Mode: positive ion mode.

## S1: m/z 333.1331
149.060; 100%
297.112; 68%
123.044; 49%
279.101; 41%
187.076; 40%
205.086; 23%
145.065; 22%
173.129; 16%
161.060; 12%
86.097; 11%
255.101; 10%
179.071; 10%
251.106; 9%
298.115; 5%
Precursor loses 2 H2O to 297.112, 3 H2O to 279.101, C6H10O4 to 187.076. By mass alone: 173.129 C8H17N2O2+, 123.044 C7H7O2+, 86.097 C5H12N+. Formula: undetermined. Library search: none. Retention time: 2.7 min.

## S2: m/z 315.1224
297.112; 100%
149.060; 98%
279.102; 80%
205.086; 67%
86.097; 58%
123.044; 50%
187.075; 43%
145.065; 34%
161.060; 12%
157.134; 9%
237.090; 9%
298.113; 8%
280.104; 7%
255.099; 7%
Precursor loses H2O to 297.112, 2 H2O to 279.102. By mass alone: 157.134 C8H17N2O+, 123.044 C7H7O2+, 86.097 C5H12N+. Possible markers: 86.097 (leucine or isoleucine immonium). Formula: undetermined. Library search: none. Retention time: 2.7 min.

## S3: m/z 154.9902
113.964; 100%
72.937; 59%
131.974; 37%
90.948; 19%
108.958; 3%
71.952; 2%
Likely inorganic or metal-containing ion. Retention time: 2.7 min.

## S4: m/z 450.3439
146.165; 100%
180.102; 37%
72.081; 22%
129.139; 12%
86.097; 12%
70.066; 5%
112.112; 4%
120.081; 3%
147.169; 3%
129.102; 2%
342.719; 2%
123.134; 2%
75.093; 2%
Tentative formulas, best first: C24H44N5O3+ (score 0.54, explains 85%). The first would be C24H43N5O3 as [M+H]+. Under C24H44N5O3+: main product ions: 180.102 C10H14NO2+, 146.165 C7H20N3+, 129.139 C7H17N2+, 86.097 C5H12N+, 72.081 C4H10N+, 70.066 C4H8N+. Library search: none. Retention time: 2.7 min.

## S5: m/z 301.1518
86.097; 100% <C5H12N+>
242.139; 76% <C13H19N2NaO+•>
301.154; 64% <precursor>
114.092; 31% <C6H12NO+>
156.138; 13% <C9H18NO+>
255.114; 13%
70.066; 13% <C4H8N+>
188.068; 7% <C9H11NNaO2+>
189.123; 7% <C8H17N2O3+>
60.081; 6% <C3H10N+>
126.133; 6%
82.938; 5%
50.040; 5%
Tentative composition C15H22N2NaO3+. Retention time: 2.7 min.

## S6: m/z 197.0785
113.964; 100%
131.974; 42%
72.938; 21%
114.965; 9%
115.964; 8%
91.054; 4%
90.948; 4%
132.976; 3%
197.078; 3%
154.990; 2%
Likely inorganic or metal-containing ion. Retention time: 2.7 min.

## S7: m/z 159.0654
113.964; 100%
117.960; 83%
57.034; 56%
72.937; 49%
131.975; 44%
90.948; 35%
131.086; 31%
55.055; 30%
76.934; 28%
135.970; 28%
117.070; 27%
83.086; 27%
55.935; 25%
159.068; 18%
Tentative composition C7H11O4+. This scan alone may not settle the call. Much of the strong signal is not assigned to this ion. Retention time: 2.7 min.

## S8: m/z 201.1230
86.097; 100% <C5H12N+>
173.129; 72% <C8H17N2O2+ loss of CO>
60.045; 31% <C2H6NO+>
87.055; 25% <C3H7N2O+>
184.170; 21%
128.107; 17% <C7H14NO+ loss of C2H3NO2>
155.975; 13%
72.081; 10% <C4H10N+>
177.957; 5%
113.097; 3%
174.133; 3%
68.923; 2%
Ion C9H17N2O3+, likely [M+H]+ of C9H16N2O3; structure open. Retention time: 2.7 min.
Ranked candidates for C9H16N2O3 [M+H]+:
Cyclo-(Ile-Ser), CCC(C)C1NC(=O)C(CO)NC1=O (0.26)
CC(C)CC1N=C(O)C(CO)N=C1O (0.19)
other (0.55)

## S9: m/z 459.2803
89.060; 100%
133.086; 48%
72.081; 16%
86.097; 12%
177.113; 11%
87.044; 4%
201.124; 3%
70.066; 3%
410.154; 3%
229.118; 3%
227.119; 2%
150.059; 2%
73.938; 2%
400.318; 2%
By mass alone: 133.086 C6H13O3+, 89.060 C4H9O2+, 86.097 C5H12N+, 72.081 C4H10N+. Possible markers: 133.086 (polyethylene glycol unit), 89.060 (polyethylene glycol unit). Formula: undetermined. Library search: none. Retention time: 2.8 min.

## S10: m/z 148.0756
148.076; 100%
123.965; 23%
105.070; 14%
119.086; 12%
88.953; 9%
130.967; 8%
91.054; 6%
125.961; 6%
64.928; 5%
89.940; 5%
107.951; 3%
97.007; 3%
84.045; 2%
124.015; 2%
Ion formula C9H10NO+; adduct and structure open. Retention time: 2.8 min.

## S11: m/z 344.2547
86.097; 100% <C5H12N+>
185.165; 87% <C10H21N2O+>
72.081; 46% <C4H10N+>
213.160; 23% <C11H21N2O2+>
245.187; 6% <C12H25N2O3+ loss of C5H9NO>
186.169; 4%
70.066; 4%
87.100; 3%
[M+H]+ of C17H33N3O4; a weak lead is Val-Leu-Ile, CCC(C)C(NC(=O)C(CC(C)C)NC(=O)C(N)C(C)C)C(=O)O or something close to it. Retention time: 2.8 min.
Ranked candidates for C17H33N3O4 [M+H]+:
Val-Ile-Ile, CCC(C)C(NC(=O)C(NC(=O)C(N)C(C)C)C(C)CC)C(=O)O (0.06)
Val-Ile-Leu, CCC(C)C(NC(=O)C(N)C(C)C)C(=O)NC(CC(C)C)C(=O)O (0.04)
Val-Leu-Ile, CCC(C)C(NC(=O)C(CC(C)C)NC(=O)C(N)C(C)C)C(=O)O (0.03)
other (0.87)

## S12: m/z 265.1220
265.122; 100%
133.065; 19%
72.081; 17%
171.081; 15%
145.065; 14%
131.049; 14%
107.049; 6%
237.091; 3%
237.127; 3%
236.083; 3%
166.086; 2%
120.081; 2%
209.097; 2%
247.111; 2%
Possibly a dimer of the ion at 133.065. Precursor loses CO to 237.127, C2H4 to 237.091. By mass alone: 120.081 C8H10N+, 107.049 C7H7O+, 72.081 C4H10N+. Formula: undetermined. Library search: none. Retention time: 2.8 min.

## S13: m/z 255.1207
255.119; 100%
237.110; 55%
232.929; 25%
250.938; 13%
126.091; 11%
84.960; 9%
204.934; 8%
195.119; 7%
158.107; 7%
Likely inorganic or metal-containing ion. This scan alone may not settle the call. Retention time: 2.8 min.

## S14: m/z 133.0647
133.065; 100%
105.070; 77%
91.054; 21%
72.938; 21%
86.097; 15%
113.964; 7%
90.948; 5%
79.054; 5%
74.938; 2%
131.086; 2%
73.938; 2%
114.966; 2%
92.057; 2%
Precursor loses CO to 105.070, C2H2O to 91.054. By mass alone: 105.070 C8H9+, 91.054 C7H7+, 86.097 C5H12N+, 79.054 C6H7+. Possible markers: 91.054 (benzyl or tropylium), 86.097 (leucine or isoleucine immonium). Formula: undetermined. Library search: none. Retention time: 2.8 min.

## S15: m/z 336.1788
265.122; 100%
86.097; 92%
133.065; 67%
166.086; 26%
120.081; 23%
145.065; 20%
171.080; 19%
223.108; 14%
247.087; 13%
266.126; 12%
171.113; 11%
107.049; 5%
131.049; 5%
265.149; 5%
By mass alone: 171.113 C8H15N2O2+, 120.081 C8H10N+, 107.049 C7H7O+, 86.097 C5H12N+. Possible markers: 120.081 (phenylalanine immonium), 86.097 (leucine or isoleucine immonium). Formula: undetermined. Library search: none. Retention time: 2.8 min.

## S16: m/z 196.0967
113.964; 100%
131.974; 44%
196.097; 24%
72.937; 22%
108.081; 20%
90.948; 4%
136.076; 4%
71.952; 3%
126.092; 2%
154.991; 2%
Ion formula C10H14NO3+; adduct and structure open. This scan alone may not settle the call. Much of the strong signal is not assigned to this ion. Retention time: 2.8 min.

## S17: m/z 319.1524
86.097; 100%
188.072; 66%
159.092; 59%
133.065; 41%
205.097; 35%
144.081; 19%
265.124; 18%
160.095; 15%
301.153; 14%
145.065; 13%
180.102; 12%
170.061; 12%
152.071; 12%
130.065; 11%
By mass alone: 159.092 C10H11N2+, 152.071 C8H10NO2+, 144.081 C10H10N+, 130.065 C9H8N+, 86.097 C5H12N+. Possible markers: 159.092 (tryptophan immonium), 86.097 (leucine or isoleucine immonium). Formula: undetermined. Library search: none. Retention time: 2.8 min.

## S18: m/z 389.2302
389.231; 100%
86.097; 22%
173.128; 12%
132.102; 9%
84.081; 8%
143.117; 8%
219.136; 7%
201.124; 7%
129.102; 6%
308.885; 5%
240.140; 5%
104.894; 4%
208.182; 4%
By mass alone: 132.102 C6H14NO2+, 129.102 C6H13N2O+, 86.097 C5H12N+, 84.081 C5H10N+. Possible markers: 86.097 (leucine or isoleucine immonium), 84.081 (lysine or pipecolate immonium). Formula: undetermined. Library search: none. Retention time: 2.8 min.

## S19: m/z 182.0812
164.071; 100% <C9H10NO2+ loss of H2O>
136.076; 90% <C8H10NO+ loss of CH2O2>
113.964; 11%
100.112; 10%
83.086; 6% <C6H11+ loss of C3HNO3>
72.937; 6%
165.074; 6%
131.974; 4%
137.080; 4%
159.969; 3%
116.972; 3%
90.948; 3%
141.959; 2%
140.069; 2%
Ion C9H12NO3+, likely [M+H]+ of C9H11NO3; structure open. Retention time: 2.9 min.
Ranked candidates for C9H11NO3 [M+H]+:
Tyrosine, NC(Cc1ccc(O)cc1)C(=O)O (0.13)
other (0.87)

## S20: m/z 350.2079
86.096; 100% <C5H12N+>
157.133; 44% <C8H17N2O+>
120.081; 30% <C8H10N+>
166.085; 30% <C9H12NO2+>
185.129; 26% <C9H17N2O2+>
237.124; 21% <C12H17N2O3+>
91.055; 18% <C7H7+>
224.202; 5% <C14H26NO+>
264.215; 5%
159.118; 5%
336.672; 5%
313.218; 4%
72.972; 4%
69.070; 4%
[M+H]+ of C18H27N3O4; probably Ile-Ala-Phe, CCC(C)C(N)C(=O)NC(C)C(=O)NC(Cc1ccccc1)C(=O)O or a near isomer. Retention time: 2.9 min.
Ranked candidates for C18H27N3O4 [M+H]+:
Ile-Ala-Phe, CCC(C)C(N)C(=O)NC(C)C(=O)NC(Cc1ccccc1)C(=O)O (0.72)
Leu-Ala-Phe, CC(C)CC(N)C(=O)NC(C)C(=O)NC(Cc1ccccc1)C(=O)O (0.06)
other (0.22)

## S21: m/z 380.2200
86.097; 100% <C5H12N+>
187.144; 51% <C9H19N2O2+>
166.087; 30% <C9H12NO2+>
142.123; 29% <C8H16NO+>
215.140; 27% <C10H19N2O3+>
267.134; 14% <C13H19N2O4+>
230.175; 13% <C12H24NO3+>
74.060; 12% <C3H8NO+>
120.081; 10% <C8H10N+>
91.912; 8%
213.901; 8%
223.992; 6%
70.065; 6% <C4H8N+>
[M+H]+ of C19H29N3O5; a weak lead is Ile-Thr-Phe, CCC(C)C(N)C(=O)NC(C(=O)NC(Cc1ccccc1)C(=O)O)C(C)O or something close to it. Likely class: Polypeptides. Retention time: 2.9 min.
Ranked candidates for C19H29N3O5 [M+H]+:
Ile-Thr-Phe, CCC(C)C(N)C(=O)NC(C(=O)NC(Cc1ccccc1)C(=O)O)C(C)O (0.56)
Leu-Thr-Phe, CC(C)CC(N)C(=O)NC(C(=O)NC(Cc1ccccc1)C(=O)O)C(C)O (0.08)
other (0.36)

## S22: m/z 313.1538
120.081; 100% <C8H10N+>
249.164; 32%
267.175; 19%
189.127; 13% <C13H17O+>
248.900; 10%
295.168; 9%
166.086; 8% <C9H12NO2+>
221.133; 6% <C17H17+ loss of CH4N2O3>
277.159; 6%
121.084; 5%
183.117; 5% <C14H15+>
111.044; 5% <C6H7O2+>
207.117; 5% <C16H15+>
107.049; 5% <C7H7O+>
[M+H]+ of C18H20N2O3; probably Phe-Phe, NC(Cc1ccccc1)C(=O)NC(Cc1ccccc1)C(=O)O or a near isomer. Likely class: Carboxylic acids and derivatives. Retention time: 2.9 min.
Ranked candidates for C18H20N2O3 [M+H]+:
Phe-Phe, NC(Cc1ccccc1)C(=O)NC(Cc1ccccc1)C(=O)O (0.84)
other (0.16)

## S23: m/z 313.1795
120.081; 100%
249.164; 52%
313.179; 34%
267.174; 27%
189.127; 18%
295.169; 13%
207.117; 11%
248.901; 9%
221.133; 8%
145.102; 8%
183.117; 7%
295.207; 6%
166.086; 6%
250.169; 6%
Precursor loses H2O to 295.169, CH2O2 to 267.174, CH2O2 + H2O to 249.164. By mass alone: 145.102 C11H13+, 120.081 C8H10N+. Possible markers: 120.081 (phenylalanine immonium). Formula: undetermined. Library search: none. Retention time: 2.9 min.

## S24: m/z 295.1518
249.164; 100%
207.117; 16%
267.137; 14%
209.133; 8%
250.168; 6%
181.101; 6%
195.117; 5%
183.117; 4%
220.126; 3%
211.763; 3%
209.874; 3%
Tentative composition C14H24NaO5+. This scan alone may not settle the call. Much of the strong signal is not assigned to this ion. Retention time: 2.9 min.

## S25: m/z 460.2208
460.221; 100% <precursor>
86.097; 22% <C5H12N+>
89.060; 7%
314.182; 7%
70.066; 6% <C4H8N+>
73.029; 6% <C3H5O2+>
187.087; 5% <C11H11N2O+>
72.081; 4% <C4H10N+>
120.080; 4%
169.026; 3% <C9H6NaO2+>
136.076; 3% <C8H10NO+>
129.103; 3% <C6H13N2O+>
Ion C25H31N3NaO4+, likely [M+Na]+ of C25H31N3O4; structure open. This scan alone may not settle the call. Retention time: 2.9 min.

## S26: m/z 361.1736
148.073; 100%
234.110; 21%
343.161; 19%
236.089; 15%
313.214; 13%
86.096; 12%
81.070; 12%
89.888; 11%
By mass alone: 86.096 C5H12N+, 81.070 C6H9+. Tentative formulas, best first: C17H26N2NaO5+ (score 0.15, explains 69%). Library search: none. Retention time: 2.9 min.

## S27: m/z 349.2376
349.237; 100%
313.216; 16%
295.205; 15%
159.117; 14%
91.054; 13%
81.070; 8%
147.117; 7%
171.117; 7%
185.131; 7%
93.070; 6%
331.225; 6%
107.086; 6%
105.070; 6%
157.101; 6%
Precursor loses 2 H2O to 313.216, 3 H2O to 295.205. By mass alone: 171.117 C13H15+, 159.117 C12H15+, 157.101 C12H13+, 147.117 C11H15+, 107.086 C8H11+, 105.070 C8H9+, 93.070 C7H9+, 91.054 C7H7+, 81.070 C6H9+. Possible markers: 91.054 (benzyl or tropylium). Formula: undetermined. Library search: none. Retention time: 3.0 min.

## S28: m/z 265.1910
265.191; 100% <precursor>
165.139; 59% <C10H17N2+>
101.060; 43% <C5H9O2+>
55.055; 25% <C4H7+>
109.076; 13% <C6H9N2+>
83.049; 13% <C5H7O+>
59.050; 6% <C3H7O+>
209.129; 5% <C11H17N2O2+ loss of C4H8>
120.081; 5% <C8H10N+>
166.141; 2%
256.913; 1%
135.081; 1%
Tentative composition C15H25N2O2+. Retention time: 3.0 min.

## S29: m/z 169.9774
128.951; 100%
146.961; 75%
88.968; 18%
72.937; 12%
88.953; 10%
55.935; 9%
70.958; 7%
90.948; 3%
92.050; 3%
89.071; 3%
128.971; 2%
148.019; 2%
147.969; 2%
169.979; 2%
Likely inorganic or metal-containing ion. Retention time: 3.0 min.

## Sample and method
Source: Rattus norvegicus
MS platform: Q Exactive
Study design: Fecal metabolomics of rats on a control or prebiotic diet, housed under normal light-dark cycles (NLD) or chronic disruption of rhythms (CDR), with sleep disruption (SD) or home cage (HC) conditions. The study asks how diet and circadian disruption change the gut metabolome.
Preparation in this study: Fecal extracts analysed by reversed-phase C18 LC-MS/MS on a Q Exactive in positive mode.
Sample: material: feces; setting: normal light-dark cycle; treatment: prebiotic diet
Data set: ONR Primary - Rat - fecal
MassIVE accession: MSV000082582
